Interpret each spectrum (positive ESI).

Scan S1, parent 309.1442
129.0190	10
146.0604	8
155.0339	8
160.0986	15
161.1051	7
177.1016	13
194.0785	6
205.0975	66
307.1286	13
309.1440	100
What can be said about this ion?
Ion formula C15H21N2O5+; adduct and structure open. A better scan would help confirm this. Observed at 47 s.

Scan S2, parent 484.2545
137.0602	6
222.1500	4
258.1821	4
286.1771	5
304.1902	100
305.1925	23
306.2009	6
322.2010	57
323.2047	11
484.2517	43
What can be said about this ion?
Ion C24H38NO9+, likely [M+H]+ of C24H37NO9; structure open. Estimated probability 0.88. Observed at 45 s.
Peak assignments: 304.1902 C18H26NO3+ | 484.2517 precursor

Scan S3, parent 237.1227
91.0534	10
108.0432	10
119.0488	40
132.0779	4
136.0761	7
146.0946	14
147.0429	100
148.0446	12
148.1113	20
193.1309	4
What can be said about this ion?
Ion formula C12H17N2O3+; adduct and structure open. A better scan would help confirm this. Estimated probability 0.95. Observed at 46 s.
Peak assignments: 91.0534 C7H7+ | 108.0432 C6H6NO+ | 119.0488 C8H7O+ | 147.0429 C9H7O2+ | 148.1113 C10H14N+

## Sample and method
Source given for the study: food metagenome
Instrument: maXis
Sample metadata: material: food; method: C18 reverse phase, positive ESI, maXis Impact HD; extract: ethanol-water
Project: GFOP - Food - Plate1-26;28
Keywords: Food, Global FoodOmics, GFOP, Beverage
